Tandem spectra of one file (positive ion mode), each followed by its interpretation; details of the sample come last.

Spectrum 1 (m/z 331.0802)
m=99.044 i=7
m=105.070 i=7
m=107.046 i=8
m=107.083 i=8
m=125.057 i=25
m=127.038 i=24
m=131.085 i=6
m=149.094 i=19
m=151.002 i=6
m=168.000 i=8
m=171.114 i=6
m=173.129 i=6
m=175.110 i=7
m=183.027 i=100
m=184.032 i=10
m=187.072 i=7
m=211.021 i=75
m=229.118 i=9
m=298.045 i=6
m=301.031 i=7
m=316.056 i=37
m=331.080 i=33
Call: Tentative composition C17H15O7+. Elutes at 5.4 min.
Peaks: m/z 331.080 precursor; m/z 301.031 C15H9O7+ (loss of C2H6); m/z 211.021 C9H7O6+; m/z 187.072 C12H11O2+; m/z 183.027 C8H7O5+; m/z 131.085 C10H11+; m/z 127.038 C6H7O3+; m/z 125.057 C7H9O2+; m/z 105.070 C8H9+; m/z 99.044 C5H7O2+

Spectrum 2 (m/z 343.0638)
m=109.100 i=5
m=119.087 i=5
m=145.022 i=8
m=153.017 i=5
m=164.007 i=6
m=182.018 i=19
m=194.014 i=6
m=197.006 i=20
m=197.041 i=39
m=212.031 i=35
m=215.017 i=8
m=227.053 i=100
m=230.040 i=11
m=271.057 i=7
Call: Ranked ion formulas (unconfirmed): C11H17N2NaO7P+, score 0.09. Mass differences fit C6H10O4 to 197.006. Elutes at 5.5 min.

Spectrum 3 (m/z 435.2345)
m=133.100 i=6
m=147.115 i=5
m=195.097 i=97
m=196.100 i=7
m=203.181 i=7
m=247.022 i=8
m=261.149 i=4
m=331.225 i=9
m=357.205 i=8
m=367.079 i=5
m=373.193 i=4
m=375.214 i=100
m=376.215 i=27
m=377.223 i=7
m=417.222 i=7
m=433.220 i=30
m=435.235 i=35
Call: Tentative composition C22H36NaO7+. Elutes at 5.5 min.
Peaks: m/z 435.235 precursor; m/z 417.222 C22H34NaO6+ (loss of H2O); m/z 377.223 C20H34NaO5+ (loss of C2H2O2); m/z 357.205 C22H29O4+ (loss of H7NaO3); m/z 331.225 C21H31O3+; m/z 147.115 C11H15+; m/z 133.100 C10H13+

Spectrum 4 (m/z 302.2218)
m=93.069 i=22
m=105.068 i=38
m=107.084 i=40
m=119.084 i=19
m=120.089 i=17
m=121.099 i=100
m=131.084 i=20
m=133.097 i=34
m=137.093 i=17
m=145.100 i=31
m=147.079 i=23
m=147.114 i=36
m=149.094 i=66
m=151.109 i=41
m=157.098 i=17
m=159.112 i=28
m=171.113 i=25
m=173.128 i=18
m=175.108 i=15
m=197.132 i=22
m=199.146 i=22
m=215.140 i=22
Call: Ranked ion formulas (unconfirmed): C18H28N3O+, score 0.27. Fragments with one fitting formula: 145.100 C11H13+, 93.069 C7H9+. Elutes at 5.6 min.

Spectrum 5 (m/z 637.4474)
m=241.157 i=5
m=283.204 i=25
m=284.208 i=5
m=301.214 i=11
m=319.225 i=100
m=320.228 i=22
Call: Tentative composition C40H61O6+. Elutes at 5.7 min.
Peaks: m/z 319.225 C20H31O3+; m/z 301.214 C20H29O2+; m/z 283.204 C20H27O+; m/z 241.157 C17H21O+

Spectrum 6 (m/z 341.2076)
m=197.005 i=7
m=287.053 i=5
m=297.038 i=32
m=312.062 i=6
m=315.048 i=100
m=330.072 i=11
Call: Ion formula C20H30NaO3+; adduct and structure open. This ion alone may not settle the call. Some main peaks are unassigned, so the spectrum may be mixed. Elutes at 5.7 min.

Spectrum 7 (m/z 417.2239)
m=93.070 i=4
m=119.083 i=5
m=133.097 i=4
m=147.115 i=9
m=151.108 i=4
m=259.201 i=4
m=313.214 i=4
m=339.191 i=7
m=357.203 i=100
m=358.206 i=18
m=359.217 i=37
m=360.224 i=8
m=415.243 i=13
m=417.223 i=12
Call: C22H34NaO6+; most likely C22H34O6 as [M+Na]+. No structure assigned. Likely class: Prenol lipids. Elutes at 5.7 min.
Peaks: m/z 417.223 precursor; m/z 313.214 C21H29O2+; m/z 147.115 C11H15+; m/z 93.070 C7H9+

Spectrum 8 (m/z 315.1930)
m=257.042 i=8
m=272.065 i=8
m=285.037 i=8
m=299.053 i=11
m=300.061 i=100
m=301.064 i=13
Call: Tentative composition C20H27O3+. A better scan would help confirm this. Some main peaks are unassigned, so the spectrum may be mixed. Elutes at 6.0 min.

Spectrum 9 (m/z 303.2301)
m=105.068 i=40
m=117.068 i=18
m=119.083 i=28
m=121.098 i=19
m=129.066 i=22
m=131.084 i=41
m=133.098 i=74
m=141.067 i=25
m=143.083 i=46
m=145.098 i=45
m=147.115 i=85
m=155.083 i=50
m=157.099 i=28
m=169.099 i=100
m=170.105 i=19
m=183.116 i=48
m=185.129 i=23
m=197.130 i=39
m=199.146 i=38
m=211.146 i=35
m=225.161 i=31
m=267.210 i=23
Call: Ion formula C20H31O2+; adduct and structure open. Elutes at 6.1 min.
Peaks: m/z 267.210 C20H27+ (loss of 2 H2O); m/z 225.161 C17H21+ (loss of C3H10O2); m/z 199.146 C15H19+; m/z 185.129 C14H17+; m/z 157.099 C12H13+; m/z 155.083 C12H11+; m/z 147.115 C11H15+; m/z 145.098 C11H13+; m/z 143.083 C11H11+; m/z 141.067 C11H9+; m/z 131.084 C10H11+; m/z 121.098 C9H13+; m/z 119.083 C9H11+; m/z 117.068 C9H9+; m/z 105.068 C8H9+

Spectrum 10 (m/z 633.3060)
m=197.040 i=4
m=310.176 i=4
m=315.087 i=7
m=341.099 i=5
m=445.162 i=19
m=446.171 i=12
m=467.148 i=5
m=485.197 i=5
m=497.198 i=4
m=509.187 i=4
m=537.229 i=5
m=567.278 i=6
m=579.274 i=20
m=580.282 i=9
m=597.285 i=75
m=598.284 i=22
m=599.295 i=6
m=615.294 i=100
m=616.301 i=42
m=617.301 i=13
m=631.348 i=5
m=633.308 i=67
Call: Tentative composition C38H41N4O5+. Elutes at 6.4 min.
Peaks: m/z 633.308 precursor; m/z 615.294 C38H39N4O4+ (loss of H2O); m/z 597.285 C38H37N4O3+ (loss of 2 H2O); m/z 579.274 C38H35N4O2+ (loss of 3 H2O); m/z 567.278 C35H39N2O5+ (loss of C3H2N2); m/z 537.229 C33H33N2O5+ (loss of C5H8N2); m/z 497.198 C30H29N2O5+; m/z 446.171 C30H24NO3+; m/z 445.162 C28H21N4O2+; m/z 341.099 C20H13N4O2+

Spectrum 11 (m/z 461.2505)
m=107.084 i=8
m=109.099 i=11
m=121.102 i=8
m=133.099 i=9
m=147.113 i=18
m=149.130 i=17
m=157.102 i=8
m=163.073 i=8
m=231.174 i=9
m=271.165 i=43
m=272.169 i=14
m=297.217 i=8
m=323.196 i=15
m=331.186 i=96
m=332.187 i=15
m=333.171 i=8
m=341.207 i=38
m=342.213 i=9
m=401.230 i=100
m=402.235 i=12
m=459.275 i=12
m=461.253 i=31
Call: Fragments with one fitting formula: 121.102 C9H13+. Elutes at 6.4 min.

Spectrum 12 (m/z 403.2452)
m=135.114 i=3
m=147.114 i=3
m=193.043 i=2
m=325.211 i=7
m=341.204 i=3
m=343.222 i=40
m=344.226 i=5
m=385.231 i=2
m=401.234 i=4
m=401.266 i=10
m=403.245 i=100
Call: Tentative composition C22H36NaO5+. Elutes at 6.6 min.
Possible structures for C22H36O5 [M+Na]+ (probability): CC(=O)OC1CC(C)(O)C(CCC(C)=CC(=O)O)C2(C)CCCC(C)(C)C12 (9%); Pacificin H(rel), C=C(C)C(CCC1(C)CCC(C)=CC(OC(C)=O)CC(C)(O)C2CC21)OO (4%); not listed (87%)
Peaks: m/z 403.245 precursor; m/z 385.231 C22H34NaO4+ (loss of H2O)

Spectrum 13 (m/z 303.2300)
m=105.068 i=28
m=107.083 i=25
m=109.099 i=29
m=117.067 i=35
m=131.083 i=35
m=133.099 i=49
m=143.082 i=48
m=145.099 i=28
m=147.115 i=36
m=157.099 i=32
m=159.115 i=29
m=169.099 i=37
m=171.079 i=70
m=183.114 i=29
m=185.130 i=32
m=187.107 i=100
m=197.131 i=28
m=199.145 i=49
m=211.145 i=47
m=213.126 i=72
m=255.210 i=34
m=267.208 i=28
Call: Ion formula C20H31O2+; adduct and structure open. Elutes at 6.8 min.
Peaks: m/z 267.208 C20H27+ (loss of 2 H2O); m/z 255.210 C19H27+ (loss of CH4O2); m/z 199.145 C15H19+; m/z 185.130 C14H17+; m/z 159.115 C12H15+; m/z 157.099 C12H13+; m/z 147.115 C11H15+; m/z 145.099 C11H13+; m/z 133.099 C10H13+; m/z 131.083 C10H11+; m/z 117.067 C9H9+; m/z 109.099 C8H13+; m/z 107.083 C8H11+; m/z 105.068 C8H9+

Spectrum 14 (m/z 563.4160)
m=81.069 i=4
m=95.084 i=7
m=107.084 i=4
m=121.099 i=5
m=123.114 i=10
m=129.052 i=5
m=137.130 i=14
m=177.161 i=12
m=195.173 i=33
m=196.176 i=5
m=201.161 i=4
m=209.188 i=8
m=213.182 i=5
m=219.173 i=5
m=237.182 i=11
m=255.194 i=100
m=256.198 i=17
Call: Ranked ion formulas (unconfirmed): C30H59O9+, score 0.45. Elutes at 6.9 min.

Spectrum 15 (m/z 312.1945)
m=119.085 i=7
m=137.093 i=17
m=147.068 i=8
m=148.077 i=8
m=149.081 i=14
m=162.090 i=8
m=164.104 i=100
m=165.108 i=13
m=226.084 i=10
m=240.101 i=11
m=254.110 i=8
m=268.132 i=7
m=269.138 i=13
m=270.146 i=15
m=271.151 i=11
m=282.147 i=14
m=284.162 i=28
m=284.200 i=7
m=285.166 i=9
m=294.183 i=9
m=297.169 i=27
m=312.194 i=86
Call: [M+H]+ of C20H25NO2; a weak lead is CC1=CC(=O)C(C(C)C)=CC1=Nc1cc(C(C)C)c(O)cc1C or something close to it. Elutes at 7.5 min.
Possible structures for C20H25NO2 [M+H]+ (probability): CC1=CC(=O)C(C(C)C)=CC1=Nc1cc(C(C)C)c(O)cc1C (41%); not listed (59%)
Peaks: m/z 312.194 precursor; m/z 294.183 C20H24NO+ (loss of H2O); m/z 284.200 C19H26NO+ (loss of CO); m/z 284.162 C18H22NO2+ (loss of C2H4); m/z 282.147 C18H20NO2+ (loss of C2H6); m/z 270.146 C17H20NO2+ (loss of C3H6); m/z 268.132 C17H18NO2+ (loss of C3H8); m/z 240.101 C15H14NO2+ (loss of C5H12); m/z 226.084 C14H12NO2+ (loss of C6H14); m/z 164.104 C10H14NO+; m/z 162.090 C10H12NO+; m/z 137.093 C9H13O+; m/z 119.085 C9H11+

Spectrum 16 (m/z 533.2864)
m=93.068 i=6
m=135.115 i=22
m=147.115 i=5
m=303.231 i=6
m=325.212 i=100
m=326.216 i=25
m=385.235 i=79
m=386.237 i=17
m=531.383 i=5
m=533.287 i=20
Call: Ranked ion formulas (unconfirmed): C26H46O9P+, score 0.10. Elutes at 8.4 min.

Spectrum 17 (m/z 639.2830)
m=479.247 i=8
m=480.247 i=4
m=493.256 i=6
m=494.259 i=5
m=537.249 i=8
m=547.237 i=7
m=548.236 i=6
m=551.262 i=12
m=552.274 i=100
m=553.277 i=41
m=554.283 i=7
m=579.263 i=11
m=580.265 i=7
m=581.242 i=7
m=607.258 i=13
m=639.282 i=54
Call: Ranked ion formulas (unconfirmed): C41H39N2O5+, score 0.16. Elutes at 8.8 min.

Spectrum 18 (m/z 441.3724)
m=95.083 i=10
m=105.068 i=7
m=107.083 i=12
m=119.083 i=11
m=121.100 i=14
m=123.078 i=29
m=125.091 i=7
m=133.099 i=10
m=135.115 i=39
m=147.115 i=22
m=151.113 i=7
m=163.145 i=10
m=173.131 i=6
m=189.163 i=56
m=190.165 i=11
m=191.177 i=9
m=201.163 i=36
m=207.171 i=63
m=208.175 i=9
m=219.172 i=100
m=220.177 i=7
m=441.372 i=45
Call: C30H49O2+; most likely C30H48O2 as [M+H]+. No structure assigned. Elutes at 9.0 min.
Peaks: m/z 441.372 precursor; m/z 219.172 C15H23O+; m/z 207.171 C14H23O+; m/z 201.163 C15H21+; m/z 191.177 C14H23+; m/z 189.163 C14H21+; m/z 173.131 C13H17+; m/z 163.145 C12H19+; m/z 147.115 C11H15+; m/z 135.115 C10H15+; m/z 133.099 C10H13+; m/z 123.078 C8H11O+; m/z 121.100 C9H13+; m/z 119.083 C9H11+; m/z 107.083 C8H11+; m/z 105.068 C8H9+; m/z 95.083 C7H11+

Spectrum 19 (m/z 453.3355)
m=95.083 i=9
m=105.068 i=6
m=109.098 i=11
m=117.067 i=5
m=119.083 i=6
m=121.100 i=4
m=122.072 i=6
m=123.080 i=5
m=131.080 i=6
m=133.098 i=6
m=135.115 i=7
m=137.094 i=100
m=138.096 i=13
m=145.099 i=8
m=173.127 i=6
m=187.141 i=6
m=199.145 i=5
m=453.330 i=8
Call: Tentative composition C30H45O3+. Elutes at 9.0 min.
Peaks: m/z 453.330 precursor; m/z 199.145 C15H19+; m/z 145.099 C11H13+; m/z 137.094 C9H13O+; m/z 135.115 C10H15+; m/z 133.098 C10H13+; m/z 123.080 C8H11O+; m/z 121.100 C9H13+; m/z 119.083 C9H11+; m/z 117.067 C9H9+; m/z 105.068 C8H9+; m/z 95.083 C7H11+

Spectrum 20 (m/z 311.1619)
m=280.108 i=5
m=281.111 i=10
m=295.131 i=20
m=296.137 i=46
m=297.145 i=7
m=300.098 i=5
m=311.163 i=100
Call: Ranked ion formulas (unconfirmed): C20H23O3+, score 0.77; C15H24ClN4O+, score 0.09. Top candidate: [M+H]+ of C20H22O3. Assuming C20H23O3+: main product ions: 297.145 C19H21O3+, 295.131 C19H19O3+, 281.111 C18H17O3+. Elutes at 9.3 min.

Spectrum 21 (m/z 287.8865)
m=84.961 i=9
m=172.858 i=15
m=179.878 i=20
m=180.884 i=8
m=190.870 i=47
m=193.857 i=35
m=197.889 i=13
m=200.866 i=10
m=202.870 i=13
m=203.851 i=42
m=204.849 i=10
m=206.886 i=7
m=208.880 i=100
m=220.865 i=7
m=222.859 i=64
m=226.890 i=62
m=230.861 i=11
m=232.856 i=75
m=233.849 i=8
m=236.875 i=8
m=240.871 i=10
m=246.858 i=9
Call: Reads as inorganic or metal-containing ion. Elutes at 13.3 min.

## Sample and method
Source given for the study: food metagenome
Acquired on: maXis
Run details: method: dilution 1x; material: Mediterranean Oregano Leaves
Project: GFOP - subsets - Qemistree
Accession: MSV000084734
